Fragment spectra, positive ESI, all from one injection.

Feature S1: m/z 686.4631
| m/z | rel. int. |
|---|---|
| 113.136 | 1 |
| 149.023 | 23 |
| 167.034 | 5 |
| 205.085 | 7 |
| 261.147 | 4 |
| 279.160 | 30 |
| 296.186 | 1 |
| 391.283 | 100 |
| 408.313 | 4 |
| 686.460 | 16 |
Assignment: Ion formula probably C40H64NO8+. Another ion of the same compound would help confirm this. Confidence 0.88. It comes off at 3.3 min.
Annotated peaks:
  m/z 686.460 precursor
  m/z 391.283 C24H39O4+
  m/z 279.160 C16H23O4+
  m/z 205.085 C12H13O3+
  m/z 167.034 C8H7O4+
  m/z 149.023 C8H5O3+

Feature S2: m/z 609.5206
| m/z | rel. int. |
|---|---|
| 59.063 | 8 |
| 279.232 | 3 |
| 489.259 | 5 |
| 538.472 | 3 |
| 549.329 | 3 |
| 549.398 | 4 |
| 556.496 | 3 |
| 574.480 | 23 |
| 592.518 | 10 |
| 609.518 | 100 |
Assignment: Ion formula probably C36H69N2O5+. Confidence 0.59. It comes off at 3.3 min.
Annotated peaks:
  m/z 609.518 precursor
  m/z 592.518 C36H68N2O4+•
  m/z 574.480 C36H64NO4+ (H2O + NH3 lost)
  m/z 556.496 C33H66NO5+ (C3H3N lost)
  m/z 279.232 C18H31O2+

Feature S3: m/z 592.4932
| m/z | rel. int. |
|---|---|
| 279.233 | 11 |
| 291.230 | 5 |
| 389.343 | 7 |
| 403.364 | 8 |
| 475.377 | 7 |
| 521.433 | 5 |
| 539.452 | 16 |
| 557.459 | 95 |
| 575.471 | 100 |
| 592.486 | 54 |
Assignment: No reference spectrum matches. Formula candidates: C36H66NO5+ 0.67. If right, neutral C36H62O5, [M+NH4]+. Under C36H66NO5+: main product ions: 575.471 C36H63O5+, 557.459 C36H61O4+, 521.433 C36H57O2+, 475.377 C30H51O4+, 389.343 C26H45O2+, 279.233 C18H31O2+. It comes off at 2.9 min.

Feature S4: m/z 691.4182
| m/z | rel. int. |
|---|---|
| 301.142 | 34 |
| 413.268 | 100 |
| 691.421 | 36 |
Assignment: Ion formula probably C40H60NaO8+. Confidence 0.88. It comes off at 3.8 min.

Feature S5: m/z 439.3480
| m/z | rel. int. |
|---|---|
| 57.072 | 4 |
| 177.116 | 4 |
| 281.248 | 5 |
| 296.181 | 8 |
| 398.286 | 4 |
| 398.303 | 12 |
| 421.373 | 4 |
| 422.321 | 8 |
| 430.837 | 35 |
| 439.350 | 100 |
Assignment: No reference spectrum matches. No confident formula. Losses from the precursor: NH3 to 422.321. It comes off at 3.9 min.

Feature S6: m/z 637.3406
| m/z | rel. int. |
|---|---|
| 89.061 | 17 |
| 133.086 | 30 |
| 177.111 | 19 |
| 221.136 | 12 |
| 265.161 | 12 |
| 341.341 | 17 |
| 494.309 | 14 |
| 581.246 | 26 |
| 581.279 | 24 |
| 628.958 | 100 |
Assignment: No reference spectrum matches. No confident formula. Losses from the precursor: C4H8 to 581.279. Small ions: 89.061 C4H9O2+. Commonly read as 89.061 (polyethylene glycol unit), though other structures fit. It comes off at 3.4 min.

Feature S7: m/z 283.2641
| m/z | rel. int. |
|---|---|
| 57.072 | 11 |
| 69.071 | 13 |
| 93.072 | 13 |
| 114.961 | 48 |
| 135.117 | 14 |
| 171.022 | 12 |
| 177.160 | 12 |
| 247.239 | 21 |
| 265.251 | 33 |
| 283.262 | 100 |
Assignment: The ion is C18H35O2+. A better scan would help confirm this. It comes off at 3.0 min.

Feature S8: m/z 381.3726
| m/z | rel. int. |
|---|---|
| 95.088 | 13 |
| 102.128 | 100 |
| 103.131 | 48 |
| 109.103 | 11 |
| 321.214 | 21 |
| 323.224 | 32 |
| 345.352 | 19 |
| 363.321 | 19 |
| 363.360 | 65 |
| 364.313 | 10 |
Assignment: Ion formula probably C25H49O2+. It comes off at 3.3 min.

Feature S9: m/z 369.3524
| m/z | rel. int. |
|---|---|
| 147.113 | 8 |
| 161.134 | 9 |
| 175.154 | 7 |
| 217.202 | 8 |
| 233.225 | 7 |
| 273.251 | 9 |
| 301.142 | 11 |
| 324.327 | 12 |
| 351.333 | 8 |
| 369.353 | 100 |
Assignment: The ion is C27H45+. A better scan would help confirm this. It comes off at 3.0 min.

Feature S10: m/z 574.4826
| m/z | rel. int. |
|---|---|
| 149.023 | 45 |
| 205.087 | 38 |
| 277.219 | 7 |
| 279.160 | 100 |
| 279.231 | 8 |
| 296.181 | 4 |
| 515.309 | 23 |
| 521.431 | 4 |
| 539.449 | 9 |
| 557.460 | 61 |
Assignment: Ion formula probably C36H64NO4+. Confidence 0.65. It comes off at 3.3 min.
Annotated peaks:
  m/z 557.460 C36H61O4+ (NH3 lost)
  m/z 539.449 C36H59O3+ (H2O + NH3 lost)
  m/z 279.231 C18H31O2+
  m/z 279.160 C16H23O4+
  m/z 205.087 C12H13O3+
  m/z 149.023 C8H5O3+

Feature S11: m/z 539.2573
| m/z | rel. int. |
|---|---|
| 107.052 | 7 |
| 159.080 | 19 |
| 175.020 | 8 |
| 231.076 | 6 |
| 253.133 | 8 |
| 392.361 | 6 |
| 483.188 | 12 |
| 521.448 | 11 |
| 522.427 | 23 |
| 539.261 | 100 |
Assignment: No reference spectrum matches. No confident formula. It comes off at 3.0 min.

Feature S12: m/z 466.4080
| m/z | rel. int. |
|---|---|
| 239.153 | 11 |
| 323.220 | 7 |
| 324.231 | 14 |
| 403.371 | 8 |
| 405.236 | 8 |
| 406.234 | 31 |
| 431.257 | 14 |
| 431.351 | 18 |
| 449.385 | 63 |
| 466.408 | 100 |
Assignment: [M+NH4]+ of C25H52O6; a weak lead is CCCCCCCCCCCCCCCOCCOCCOCCOCCOCCO or something close to it. It comes off at 3.1 min.

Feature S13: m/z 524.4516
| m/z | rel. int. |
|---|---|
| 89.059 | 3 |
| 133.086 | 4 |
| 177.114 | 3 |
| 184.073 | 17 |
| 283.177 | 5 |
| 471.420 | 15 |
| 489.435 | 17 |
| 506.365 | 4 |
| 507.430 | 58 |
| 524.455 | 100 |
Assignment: Ion formula probably C28H62NO7+. A better scan would help confirm this. It comes off at 3.5 min.

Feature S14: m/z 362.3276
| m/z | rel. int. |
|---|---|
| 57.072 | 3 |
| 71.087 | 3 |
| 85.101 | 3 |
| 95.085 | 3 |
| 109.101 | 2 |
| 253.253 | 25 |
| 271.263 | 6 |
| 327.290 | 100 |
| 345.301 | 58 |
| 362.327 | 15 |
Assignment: Probably MG 17:0, C20H40O4, as [M+NH4]+. Confidence 0.83. It comes off at 3.1 min.
Annotated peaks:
  m/z 362.327 precursor
  m/z 345.301 C20H41O4+ (NH3 lost)
  m/z 327.290 C20H39O3+ (H2O + NH3 lost)
  m/z 271.263 C17H35O2+ (C3H9NO2 lost)
  m/z 253.253 C17H33O+

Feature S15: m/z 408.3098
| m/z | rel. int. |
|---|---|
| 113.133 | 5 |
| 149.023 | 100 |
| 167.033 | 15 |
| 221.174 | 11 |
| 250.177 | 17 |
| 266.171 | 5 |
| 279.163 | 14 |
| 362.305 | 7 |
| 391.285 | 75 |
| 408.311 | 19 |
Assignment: Likely formula C24H38O4 ([M+NH4]+, ion C24H42NO4+). Class: Benzene and substituted derivatives. Confidence 0.87. It comes off at 3.3 min.
Candidates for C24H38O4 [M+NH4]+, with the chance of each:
  30% Bis(2-ethylhexyl) terephthalate, CCCCC(CC)COC(=O)c1ccc(C(=O)OCC(CC)CCCC)cc1
  9% bis(2-ethylhexyl) benzene-1,3-dicarboxylate, CCCCC(CC)COC(=O)c1cccc(C(=O)OCC(CC)CCCC)c1
  6% dioctyl benzene-1,4-dicarboxylate, CCCCCCCCOC(=O)c1ccc(C(=O)OCCCCCCCC)cc1
  4% bis(6-methylheptyl) benzene-1,3-dicarboxylate, CC(C)CCCCCOC(=O)c1cccc(C(=O)OCCCCCC(C)C)c1
  4% dioctyl benzene-1,3-dicarboxylate, CCCCCCCCOC(=O)c1cccc(C(=O)OCCCCCCCC)c1
  47% none of these
Annotated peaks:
  m/z 408.311 precursor
  m/z 391.285 C24H39O4+ (NH3 lost)
  m/z 362.305 C23H40NO2+ (CH2O2 lost)
  m/z 221.174 C11H25O4+
  m/z 167.033 C8H7O4+
  m/z 149.023 C8H5O3+
  m/z 113.133 C8H17+

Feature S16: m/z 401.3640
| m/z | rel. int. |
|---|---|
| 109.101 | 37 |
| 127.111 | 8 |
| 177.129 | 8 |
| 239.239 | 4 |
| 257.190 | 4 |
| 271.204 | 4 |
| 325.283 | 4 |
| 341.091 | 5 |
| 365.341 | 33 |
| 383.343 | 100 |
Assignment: The ion is C24H49O4+. A better scan would help confirm this. It comes off at 3.6 min.

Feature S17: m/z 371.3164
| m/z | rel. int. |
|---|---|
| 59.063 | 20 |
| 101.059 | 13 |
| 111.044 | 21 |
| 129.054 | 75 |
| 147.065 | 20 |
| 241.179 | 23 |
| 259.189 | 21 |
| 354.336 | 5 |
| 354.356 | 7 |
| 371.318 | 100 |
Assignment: [M+H]+ of C22H42O4; best candidate, uncertain: Di(2-ethylhexyl) adipate, CCCCC(CC)COC(=O)CCCCC(=O)OCC(CC)CCCC. Class: Fatty Acyls. Confidence 0.56. It comes off at 3.6 min.
Candidates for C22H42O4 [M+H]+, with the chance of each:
  56% Di(2-ethylhexyl) adipate, CCCCC(CC)COC(=O)CCCCC(=O)OCC(CC)CCCC
  12% Dioctyl adipate, CCCCCCCCOC(=O)CCCCC(=O)OCCCCCCCC
  4% bis(6-methylheptyl) hexanedioate, CC(C)CCCCCOC(=O)CCCCC(=O)OCCCCCC(C)C
  28% none of these
Annotated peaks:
  m/z 371.318 precursor
  m/z 259.189 C14H27O4+
  m/z 241.179 C14H25O3+
  m/z 147.065 C6H11O4+
  m/z 129.054 C6H9O3+
  m/z 111.044 C6H7O2+
  m/z 101.059 C5H9O2+

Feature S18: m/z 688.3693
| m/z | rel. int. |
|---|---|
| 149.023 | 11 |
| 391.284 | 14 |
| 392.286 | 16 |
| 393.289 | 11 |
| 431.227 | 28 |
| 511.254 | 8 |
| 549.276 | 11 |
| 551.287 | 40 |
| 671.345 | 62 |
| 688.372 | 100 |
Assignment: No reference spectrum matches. No confident formula. Losses from the precursor: NH3 to 671.345. It comes off at 3.7 min.

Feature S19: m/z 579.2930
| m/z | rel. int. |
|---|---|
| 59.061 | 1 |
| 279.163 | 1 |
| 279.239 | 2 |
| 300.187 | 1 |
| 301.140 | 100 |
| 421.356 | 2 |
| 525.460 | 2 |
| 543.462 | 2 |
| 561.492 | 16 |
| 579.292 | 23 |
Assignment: Ion formula probably C32H44NaO8+. A better scan would help confirm this. Confidence 0.70. It comes off at 3.1 min.
Annotated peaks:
  m/z 579.292 precursor
  m/z 301.140 C16H22NaO4+

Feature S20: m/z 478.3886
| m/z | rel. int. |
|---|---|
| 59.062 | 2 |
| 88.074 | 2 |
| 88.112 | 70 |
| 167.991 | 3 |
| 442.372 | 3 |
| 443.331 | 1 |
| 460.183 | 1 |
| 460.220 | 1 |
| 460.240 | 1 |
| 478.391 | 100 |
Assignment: The ion is C29H52NO4+. A better scan would help confirm this. Confidence 0.95. It comes off at 3.1 min.
Annotated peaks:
  m/z 478.391 precursor
  m/z 88.112 C5H14N+

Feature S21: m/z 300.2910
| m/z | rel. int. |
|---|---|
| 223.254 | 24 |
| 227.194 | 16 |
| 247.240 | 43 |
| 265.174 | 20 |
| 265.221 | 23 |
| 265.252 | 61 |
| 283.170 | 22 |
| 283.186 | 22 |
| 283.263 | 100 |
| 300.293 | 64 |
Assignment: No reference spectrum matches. No confident formula. Losses from the precursor: NH3 to 283.263. It comes off at 3.3 min.

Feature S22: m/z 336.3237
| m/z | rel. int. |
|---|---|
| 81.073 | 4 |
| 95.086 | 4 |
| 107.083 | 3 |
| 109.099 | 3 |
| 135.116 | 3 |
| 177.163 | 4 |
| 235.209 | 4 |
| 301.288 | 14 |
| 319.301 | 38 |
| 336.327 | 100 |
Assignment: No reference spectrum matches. No confident formula. Losses from the precursor: H2O + NH3 to 301.288. Small ions: 95.086 C7H11+. It comes off at 3.8 min.

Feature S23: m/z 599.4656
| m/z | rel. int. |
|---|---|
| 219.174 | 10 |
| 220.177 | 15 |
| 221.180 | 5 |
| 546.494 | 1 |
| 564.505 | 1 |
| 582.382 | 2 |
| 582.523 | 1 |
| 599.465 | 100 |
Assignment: Ion formula probably C36H64NaO5+. Another ion of the same compound would help confirm this. It comes off at 3.2 min.

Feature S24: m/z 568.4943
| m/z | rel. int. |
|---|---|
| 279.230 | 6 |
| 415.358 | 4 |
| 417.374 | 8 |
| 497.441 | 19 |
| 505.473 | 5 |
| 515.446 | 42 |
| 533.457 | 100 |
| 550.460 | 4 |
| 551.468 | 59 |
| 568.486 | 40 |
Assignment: Ion formula probably C34H66NO5+. Confidence 0.58. It comes off at 3.1 min.
Annotated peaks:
  m/z 551.468 C34H63O5+ (NH3 lost)
  m/z 533.457 C34H61O4+ (H2O + NH3 lost)
  m/z 515.446 C34H59O3+ (2 H2O + NH3 lost)

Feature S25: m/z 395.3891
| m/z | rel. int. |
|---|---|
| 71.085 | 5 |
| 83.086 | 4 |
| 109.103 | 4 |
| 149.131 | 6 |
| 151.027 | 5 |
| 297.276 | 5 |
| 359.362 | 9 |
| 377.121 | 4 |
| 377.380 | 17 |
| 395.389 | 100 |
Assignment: Ion formula probably C26H51O2+. It comes off at 3.7 min.

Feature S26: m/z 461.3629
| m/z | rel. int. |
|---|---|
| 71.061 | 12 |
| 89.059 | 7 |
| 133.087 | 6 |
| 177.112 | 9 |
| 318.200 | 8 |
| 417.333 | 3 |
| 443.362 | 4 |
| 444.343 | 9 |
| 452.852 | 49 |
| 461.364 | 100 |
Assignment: Ion formula probably C29H49O4+. This spectrum alone may not be enough to confirm it. It comes off at 3.9 min.

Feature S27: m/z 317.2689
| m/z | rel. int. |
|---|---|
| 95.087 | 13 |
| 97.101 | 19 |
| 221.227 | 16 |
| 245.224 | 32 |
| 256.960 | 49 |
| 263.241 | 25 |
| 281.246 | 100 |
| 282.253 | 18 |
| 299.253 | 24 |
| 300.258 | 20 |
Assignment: The ion is C18H37O4+. A better scan would help confirm this. It comes off at 2.9 min.

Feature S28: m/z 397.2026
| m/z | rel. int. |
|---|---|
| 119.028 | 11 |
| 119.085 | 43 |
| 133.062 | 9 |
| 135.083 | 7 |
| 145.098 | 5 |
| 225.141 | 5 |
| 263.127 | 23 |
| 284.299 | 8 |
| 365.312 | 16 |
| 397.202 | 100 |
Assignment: Ion formula probably C24H29O5+. A better scan would help confirm this. It comes off at 3.0 min.

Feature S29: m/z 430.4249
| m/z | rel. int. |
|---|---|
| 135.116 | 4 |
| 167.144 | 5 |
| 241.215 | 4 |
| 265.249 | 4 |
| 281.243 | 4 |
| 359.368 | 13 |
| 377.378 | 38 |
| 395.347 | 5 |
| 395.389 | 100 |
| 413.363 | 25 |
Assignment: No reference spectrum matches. Formula candidates: C26H56NO3+ 0.35. Losses from the precursor: H2O + NH3 to 395.389. It comes off at 3.8 min.

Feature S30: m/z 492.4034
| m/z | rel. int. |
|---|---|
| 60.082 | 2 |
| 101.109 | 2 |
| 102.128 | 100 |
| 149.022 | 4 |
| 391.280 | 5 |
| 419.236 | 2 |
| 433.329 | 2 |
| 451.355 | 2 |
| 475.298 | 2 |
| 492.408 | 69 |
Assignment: Ion formula probably C30H54NO4+. A better scan would help confirm this. Confidence 0.72. It comes off at 3.7 min.
Annotated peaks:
  m/z 492.408 precursor
  m/z 102.128 C6H16N+

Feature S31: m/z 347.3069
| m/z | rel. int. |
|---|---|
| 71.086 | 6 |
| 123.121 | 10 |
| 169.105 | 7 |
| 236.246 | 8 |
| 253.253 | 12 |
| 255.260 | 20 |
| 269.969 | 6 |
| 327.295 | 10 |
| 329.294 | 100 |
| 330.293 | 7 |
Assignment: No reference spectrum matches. Formula candidates: C22H39N2O+ 0.90. If right, neutral C22H38N2O, [M+H]+. Under C22H39N2O+: main product ions: 329.294 C22H37N2+, 253.253 C17H33O+, 71.086 C5H11+. It comes off at 3.2 min.

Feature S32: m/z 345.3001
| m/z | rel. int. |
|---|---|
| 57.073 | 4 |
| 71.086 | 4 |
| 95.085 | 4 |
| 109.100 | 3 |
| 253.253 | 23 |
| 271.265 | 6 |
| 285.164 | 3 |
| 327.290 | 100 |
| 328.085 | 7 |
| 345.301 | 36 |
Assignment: A weak lead: MG 17:0, C20H40O4, [M+H]+. Confidence 0.62. It comes off at 3.1 min.
Annotated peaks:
  m/z 345.301 precursor
  m/z 327.290 C20H39O3+ (H2O lost)
  m/z 253.253 C17H33O+ (C3H8O3 lost)

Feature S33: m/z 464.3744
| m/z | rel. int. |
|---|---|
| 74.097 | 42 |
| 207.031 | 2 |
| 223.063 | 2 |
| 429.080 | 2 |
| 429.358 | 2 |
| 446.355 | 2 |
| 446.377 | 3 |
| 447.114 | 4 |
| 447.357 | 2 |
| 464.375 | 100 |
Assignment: Ion formula probably C28H50NO4+. Class: Steroids and steroid derivatives. A better scan would help confirm this. Confidence 0.75. It comes off at 3.4 min.
Annotated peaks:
  m/z 464.375 precursor
  m/z 74.097 C4H12N+

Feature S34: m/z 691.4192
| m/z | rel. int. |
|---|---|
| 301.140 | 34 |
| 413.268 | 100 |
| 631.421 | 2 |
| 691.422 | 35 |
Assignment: Ion formula probably C40H60NaO8+. Confidence 0.89. It comes off at 3.3 min.
Annotated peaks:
  m/z 691.422 precursor
  m/z 301.140 C16H22NaO4+

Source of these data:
Organism or sample type: Homo sapiens
Sample metadata: method: reversed-phase LC-MS positive mode QTOF; material: plasma; neuropathy: absent; clinical group: pre-diabetic
Data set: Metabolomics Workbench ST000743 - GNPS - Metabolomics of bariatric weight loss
